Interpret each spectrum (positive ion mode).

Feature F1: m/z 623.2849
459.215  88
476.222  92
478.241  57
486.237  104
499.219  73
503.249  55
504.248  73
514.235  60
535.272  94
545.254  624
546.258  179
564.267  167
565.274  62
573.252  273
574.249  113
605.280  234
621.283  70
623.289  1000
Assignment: Tentative composition C36H39N4O6+. tR 1587 s.
Peak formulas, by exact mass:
573.252: C35H33N4O4+
545.254: C34H33N4O3+
535.272: C33H35N4O3+
504.248: C29H34N3O5+
499.219: C30H31N2O5+
486.237: C29H32N3O4+
476.222: C32H30NO3+
Structure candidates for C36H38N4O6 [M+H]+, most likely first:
CCC1=C(C)C(=O)NC1=Cc1[nH]c(C#CC#Cc2[nH]c(C=C3NC(=O)C(C)=C3CC)c(C)c2CCC(=O)O)c(CCC(=O)O)c1C 9%
C=CC1=C(C)c2cc3nc(c(CC(=O)OC)c4[nH]c(cc5[nH]c(cc1n2)c(C)c5CC)c(C)c4C(=O)O)C(C=CC(=O)OC)C3C 5%
not listed 86%

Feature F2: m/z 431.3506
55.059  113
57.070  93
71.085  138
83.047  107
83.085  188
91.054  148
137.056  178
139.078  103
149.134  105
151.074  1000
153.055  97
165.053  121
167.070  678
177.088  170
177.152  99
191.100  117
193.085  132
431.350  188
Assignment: Tentative composition C28H47O3+. tR 1590 s.
Peak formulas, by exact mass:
431.350: C28H47O3+ precursor
193.085: C11H13O3+
167.070: C9H11O3+
153.055: C8H9O3+
151.074: C9H11O2+
91.054: C7H7+
83.085: C6H11+
71.085: C5H11+
57.070: C4H9+

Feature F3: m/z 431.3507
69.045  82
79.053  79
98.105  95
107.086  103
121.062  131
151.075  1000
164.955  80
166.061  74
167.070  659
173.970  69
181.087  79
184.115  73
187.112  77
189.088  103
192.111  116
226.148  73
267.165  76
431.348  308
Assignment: Tentative composition C28H47O3+. tR 1590 s.
Peak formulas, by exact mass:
431.348: C28H47O3+ precursor
187.112: C13H15O+
167.070: C9H11O3+
151.075: C9H11O2+
107.086: C8H11+
79.053: C6H7+

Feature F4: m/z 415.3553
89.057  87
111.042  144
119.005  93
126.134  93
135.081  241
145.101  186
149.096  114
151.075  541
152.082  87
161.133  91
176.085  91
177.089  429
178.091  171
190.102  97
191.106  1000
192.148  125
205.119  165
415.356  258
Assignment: Tentative composition C28H47O2+. tR 1595 s.
Peak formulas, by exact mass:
415.356: C28H47O2+ precursor
191.106: C12H15O2+
151.075: C9H11O2+
149.096: C10H13O+
145.101: C11H13+
135.081: C9H11O+
Structure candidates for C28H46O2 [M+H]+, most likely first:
CC(C)=CCCC(C)CCCC(C)CCCC1(C)CCc2cc(O)c(C)c(C)c2O1 14%
CC(=CCCC(C)CCCC1(C)CCc2cc(O)c(C)c(C)c2O1)CCCC(C)C 12%
CC(=CCCC1(C)CCc2cc(O)c(C)c(C)c2O1)CCCC(C)CCCC(C)C 11%
CC(=CCCC1(C)CCc2c(C)c(O)cc(C)c2O1)CCCC(C)CCCC(C)C 9%
CC(=CCCC(C)CCCC1(C)CCc2c(C)c(O)cc(C)c2O1)CCCC(C)C 8%
not listed 46%

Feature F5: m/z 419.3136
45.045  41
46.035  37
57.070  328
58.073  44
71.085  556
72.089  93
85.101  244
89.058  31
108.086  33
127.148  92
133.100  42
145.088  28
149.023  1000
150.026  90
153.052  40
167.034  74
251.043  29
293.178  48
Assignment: Tentative formulas, best first: C26H43O4+ 0.77. Top candidate: [M+H]+ of C26H42O4. Assuming C26H43O4+: fragment formulas: 167.034 C8H7O4+, 149.023 C8H5O3+, 133.100 C10H13+, 127.148 C9H19+, 85.101 C6H13+, 71.085 C5H11+, 57.070 C4H9+. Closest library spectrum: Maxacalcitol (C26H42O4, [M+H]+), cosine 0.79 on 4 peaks; too weak to name it. tR 1576 s.

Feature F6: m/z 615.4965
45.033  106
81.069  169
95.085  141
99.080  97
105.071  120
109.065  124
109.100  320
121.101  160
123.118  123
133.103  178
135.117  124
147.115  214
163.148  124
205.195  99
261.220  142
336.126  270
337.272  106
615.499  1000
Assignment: Tentative composition C39H67O5+. A better scan would help confirm this. tR 1583 s.

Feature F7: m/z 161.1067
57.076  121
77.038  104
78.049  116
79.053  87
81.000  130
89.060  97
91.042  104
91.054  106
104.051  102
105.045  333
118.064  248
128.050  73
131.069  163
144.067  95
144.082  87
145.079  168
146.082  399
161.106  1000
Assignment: Likely formula C10H12N2 ([M+H]+, ion C10H13N2+). tR 1585 s.

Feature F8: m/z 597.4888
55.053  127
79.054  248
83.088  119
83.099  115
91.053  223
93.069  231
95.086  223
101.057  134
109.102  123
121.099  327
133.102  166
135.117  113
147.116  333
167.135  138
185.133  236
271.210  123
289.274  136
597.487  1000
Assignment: Tentative composition C39H65O4+. A better scan would help confirm this. tR 1592 s.

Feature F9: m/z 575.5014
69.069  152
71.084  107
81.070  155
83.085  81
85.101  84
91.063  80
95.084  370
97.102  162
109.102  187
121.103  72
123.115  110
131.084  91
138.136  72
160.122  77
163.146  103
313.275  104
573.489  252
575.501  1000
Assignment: Ion formula C37H67O4+; adduct and structure open. A better scan would help confirm this. tR 1580 s.

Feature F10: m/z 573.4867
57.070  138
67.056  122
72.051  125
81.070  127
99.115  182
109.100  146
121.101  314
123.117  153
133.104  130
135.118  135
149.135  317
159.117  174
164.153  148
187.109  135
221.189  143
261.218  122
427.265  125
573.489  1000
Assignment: Tentative composition C37H65O4+. A better scan would help confirm this. Much of the strong signal is not assigned to this ion. tR 1591 s.

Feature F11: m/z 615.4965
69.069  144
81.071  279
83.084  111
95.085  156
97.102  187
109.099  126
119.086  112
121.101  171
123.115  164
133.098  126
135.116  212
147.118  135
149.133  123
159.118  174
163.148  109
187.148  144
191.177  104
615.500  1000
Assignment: Tentative composition C39H67O5+. tR 1585 s.
Peak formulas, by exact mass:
615.500: C39H67O5+ precursor
187.148: C14H19+
163.148: C12H19+
149.133: C11H17+
135.116: C10H15+
121.101: C9H13+
119.086: C9H11+
97.102: C7H13+
95.085: C7H11+
81.071: C6H9+
69.069: C5H9+

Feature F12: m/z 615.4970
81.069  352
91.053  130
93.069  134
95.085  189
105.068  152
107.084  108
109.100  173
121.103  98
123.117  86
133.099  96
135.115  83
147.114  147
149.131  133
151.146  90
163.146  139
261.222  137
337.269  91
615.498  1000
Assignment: Tentative composition C39H67O5+. tR 1586 s.
Peak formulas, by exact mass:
615.498: C39H67O5+ precursor
261.222: C18H29O+
123.117: C9H15+
109.100: C8H13+
107.084: C8H11+
95.085: C7H11+
93.069: C7H9+
91.053: C7H7+
81.069: C6H9+

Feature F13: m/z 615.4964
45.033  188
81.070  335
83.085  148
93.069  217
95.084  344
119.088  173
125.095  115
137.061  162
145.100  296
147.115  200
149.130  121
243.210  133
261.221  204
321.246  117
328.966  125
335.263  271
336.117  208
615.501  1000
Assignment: Tentative composition C39H67O5+. tR 1582 s.

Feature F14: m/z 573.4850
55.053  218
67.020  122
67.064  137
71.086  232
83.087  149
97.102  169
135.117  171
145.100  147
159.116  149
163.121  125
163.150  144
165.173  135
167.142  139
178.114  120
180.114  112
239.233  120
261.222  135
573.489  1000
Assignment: Tentative composition C37H65O4+. tR 1589 s.

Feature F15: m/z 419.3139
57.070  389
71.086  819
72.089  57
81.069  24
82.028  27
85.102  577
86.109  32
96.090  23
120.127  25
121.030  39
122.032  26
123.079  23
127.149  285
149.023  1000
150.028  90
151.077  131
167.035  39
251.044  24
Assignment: Tentative formulas, best first: C26H43O4+ 0.77. Top candidate: [M+H]+ of C26H42O4. Assuming C26H43O4+: assigned ions: 149.023 C8H5O3+, 85.102 C6H13+, 71.086 C5H11+, 57.070 C4H9+. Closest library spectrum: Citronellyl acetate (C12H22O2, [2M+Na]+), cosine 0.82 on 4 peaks; too weak to name it. tR 1586 s.

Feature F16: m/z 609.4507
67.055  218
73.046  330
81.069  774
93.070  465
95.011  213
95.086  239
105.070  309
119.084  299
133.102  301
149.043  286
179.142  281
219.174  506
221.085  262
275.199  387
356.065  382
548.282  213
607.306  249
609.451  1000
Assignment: Low-mass fragments fit 105.070 C8H9+, 95.086 C7H11+, 93.070 C7H9+, 67.055 C5H7+. tR 1588 s.

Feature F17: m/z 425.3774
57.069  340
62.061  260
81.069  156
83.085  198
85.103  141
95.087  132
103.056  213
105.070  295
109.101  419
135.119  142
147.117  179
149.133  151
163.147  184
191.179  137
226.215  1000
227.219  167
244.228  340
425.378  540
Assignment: Ion formula C30H49O+; adduct and structure open. A better scan would help confirm this. tR 1586 s.

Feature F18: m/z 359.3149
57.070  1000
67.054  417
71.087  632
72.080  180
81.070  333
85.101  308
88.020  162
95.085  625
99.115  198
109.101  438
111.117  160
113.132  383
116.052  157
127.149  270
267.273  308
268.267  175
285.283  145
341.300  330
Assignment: Ion formula C21H43O4+; adduct and structure open. Class: Glycerolipids. tR 1576 s.
Peak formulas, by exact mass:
127.149: C9H19+
113.132: C8H17+
111.117: C8H15+
109.101: C8H13+
95.085: C7H11+
85.101: C6H13+
81.070: C6H9+
67.054: C5H7+
57.070: C4H9+

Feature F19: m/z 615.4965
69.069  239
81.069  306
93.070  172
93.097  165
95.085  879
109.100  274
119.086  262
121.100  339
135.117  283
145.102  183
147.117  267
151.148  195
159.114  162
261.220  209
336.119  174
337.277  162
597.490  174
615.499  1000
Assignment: Tentative composition C39H67O5+. tR 1583 s.
Peak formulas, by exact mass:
615.499: C39H67O5+ precursor
597.490: C39H65O4+
261.220: C18H29O+
151.148: C11H19+
147.117: C11H15+
145.102: C11H13+
135.117: C10H15+
119.086: C9H11+
109.100: C8H13+
95.085: C7H11+
93.070: C7H9+
81.069: C6H9+
69.069: C5H9+

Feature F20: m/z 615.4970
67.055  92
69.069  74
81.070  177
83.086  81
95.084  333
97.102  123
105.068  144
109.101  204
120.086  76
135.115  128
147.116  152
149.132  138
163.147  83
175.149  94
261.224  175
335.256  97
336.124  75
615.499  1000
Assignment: Likely formula C39H66O5 ([M+H]+, ion C39H67O5+). tR 1585 s.
Peak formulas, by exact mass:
615.499: C39H67O5+ precursor
335.256: C21H35O3+
149.132: C11H17+
147.116: C11H15+
109.101: C8H13+
97.102: C7H13+
95.084: C7H11+
83.086: C6H11+
81.070: C6H9+
69.069: C5H9+
67.055: C5H7+

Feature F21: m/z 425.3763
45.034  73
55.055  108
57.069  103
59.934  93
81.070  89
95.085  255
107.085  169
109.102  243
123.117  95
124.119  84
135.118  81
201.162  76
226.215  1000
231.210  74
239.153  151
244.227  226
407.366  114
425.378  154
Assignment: Tentative composition C30H49O+. Much of the strong signal is not assigned to this ion. tR 1584 s.

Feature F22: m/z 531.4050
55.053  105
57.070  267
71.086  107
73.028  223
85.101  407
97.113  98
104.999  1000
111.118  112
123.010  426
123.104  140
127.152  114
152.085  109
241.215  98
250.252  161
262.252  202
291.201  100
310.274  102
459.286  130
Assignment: [M+H]+ of C30H58O5S; a weak lead is CCCCCCCCCCCCOC(=O)CCSCCC(=O)OCCCCCCC(O)CCCCC or something close to it. tR 1577 s.
Peak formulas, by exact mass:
241.215: C15H29O2+
123.010: C3H7O3S+
111.118: C8H15+
104.999: C3H5O2S+
85.101: C6H13+
73.028: C3H5O2+
71.086: C5H11+
57.070: C4H9+
55.053: C4H7+
Structure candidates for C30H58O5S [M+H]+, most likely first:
Didodecyl 3,3'-sulphinylbispropionate, CCCCCCCCCCCCOC(=O)CC[S+]([O-])CCC(=O)OCCCCCCCCCCCC 30%
CCCCCCCCCCCCOC(=O)CCSCCC(=O)OCCCCCCC(O)CCCCC 8%
not listed 62%

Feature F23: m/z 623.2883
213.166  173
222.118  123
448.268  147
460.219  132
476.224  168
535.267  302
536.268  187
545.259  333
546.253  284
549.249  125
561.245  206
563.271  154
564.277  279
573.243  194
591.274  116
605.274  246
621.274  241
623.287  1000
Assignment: Tentative composition C35H44ClN2O6+. A better scan would help confirm this. tR 1581 s.
Peak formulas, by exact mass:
623.287: C35H44ClN2O6+ precursor
605.274: C35H42ClN2O5+
564.277: C33H41ClN2O4+•
549.249: C32H38ClN2O4+
546.253: C34H39ClO4+•
545.259: C33H38ClN2O3+
476.224: C32H30NO3+
460.219: C30H33ClO2+•
448.268: C25H38NO6+
222.118: C14H19Cl+•

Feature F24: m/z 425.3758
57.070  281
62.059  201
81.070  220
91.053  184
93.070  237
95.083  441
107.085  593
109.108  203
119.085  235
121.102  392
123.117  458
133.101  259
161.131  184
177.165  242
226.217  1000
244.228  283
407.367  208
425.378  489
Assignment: Ion formula C30H49O+; adduct and structure open. tR 1583 s.

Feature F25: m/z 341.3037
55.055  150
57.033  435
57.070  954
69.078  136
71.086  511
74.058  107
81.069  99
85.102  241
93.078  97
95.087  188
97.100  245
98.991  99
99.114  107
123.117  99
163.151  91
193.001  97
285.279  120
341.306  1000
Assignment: Likely formula C21H40O3 ([M+H]+, ion C21H41O3+). tR 1575 s.
Peak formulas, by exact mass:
341.306: C21H41O3+ precursor
285.279: C18H37O2+
123.117: C9H15+
97.100: C7H13+
85.102: C6H13+
81.069: C6H9+
71.086: C5H11+
57.070: C4H9+
57.033: C3H5O+
Structure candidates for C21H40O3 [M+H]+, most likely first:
CC(CCC(C(=O)OCC1CO1)C(C)CC(C)(C)C)CC(C)(C)C 16%
Glycidyl stearate, CCCCCCCCCCCCCCCCCC(=O)OCC1CO1 5%
oxiran-2-ylmethyl 8-methyl-2-(4-methylhexyl)decanoate, CCC(C)CCCCCC(CCCC(C)CC)C(=O)OCC1CO1 3%
oxiran-2-ylmethyl 2-octyldecanoate, CCCCCCCCC(CCCCCCCC)C(=O)OCC1CO1 3%
not listed 73%

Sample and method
Organism or sample type: Nepenthes x ventrata
Mass spectrometer: Bruker Daltonics maXis series
Study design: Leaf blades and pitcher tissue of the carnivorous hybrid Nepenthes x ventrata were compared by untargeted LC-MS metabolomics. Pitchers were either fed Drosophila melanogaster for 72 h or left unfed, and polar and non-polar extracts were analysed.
This injection: extract: polar (methanol buffer); method: concentrated injection, positive mode; time: 72 h; material: pitcher tissue; treatment: untreated (no prey)
Title: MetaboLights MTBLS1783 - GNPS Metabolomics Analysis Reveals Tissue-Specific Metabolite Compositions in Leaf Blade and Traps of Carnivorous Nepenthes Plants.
